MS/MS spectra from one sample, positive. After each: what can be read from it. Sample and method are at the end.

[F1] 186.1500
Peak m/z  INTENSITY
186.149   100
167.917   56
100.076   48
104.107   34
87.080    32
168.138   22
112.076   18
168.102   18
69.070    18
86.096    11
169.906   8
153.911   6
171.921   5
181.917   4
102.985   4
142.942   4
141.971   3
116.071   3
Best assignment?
Ion formula probably C10H20NO2+. The call may need more than this one scan. tR 12.6 min.
Assigned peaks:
  m/z 186.149 precursor
  m/z 168.138 C10H18NO+
  m/z 116.071 C5H10NO2+
  m/z 112.076 C6H10NO+
  m/z 104.107 C5H14NO+
  m/z 100.076 C5H10NO+
  m/z 87.080 C5H11O+
  m/z 86.096 C5H12N+
  m/z 69.070 C5H9+

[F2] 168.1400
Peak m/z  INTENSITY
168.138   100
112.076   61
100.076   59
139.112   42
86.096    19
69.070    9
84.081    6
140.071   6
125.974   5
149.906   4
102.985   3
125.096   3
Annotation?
Fragments with one fitting formula: 86.096 C5H12N+, 84.081 C5H10N+, 69.070 C5H9+. No confident formula. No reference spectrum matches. tR 12.5 min.

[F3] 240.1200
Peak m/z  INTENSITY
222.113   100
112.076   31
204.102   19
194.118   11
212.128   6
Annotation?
Ion C12H18NO4+, likely [M+H]+ of C12H17NO4; structure open. tR 12.4 min.
Assigned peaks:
  m/z 222.113 C12H16NO3+
  m/z 212.128 C11H18NO3+
  m/z 204.102 C12H14NO2+
  m/z 194.118 C11H16NO2+
  m/z 112.076 C6H10NO+

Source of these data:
Source given for the study: environmental samples
Instrument: LTQ Orbitrap Velos Pro
This injection: time: day 0; material: stream water; health: hydraulic fracturing impacted; treatment: DBNPA biocide; microcosm type: abiotic; setting: Laurel stream
Study: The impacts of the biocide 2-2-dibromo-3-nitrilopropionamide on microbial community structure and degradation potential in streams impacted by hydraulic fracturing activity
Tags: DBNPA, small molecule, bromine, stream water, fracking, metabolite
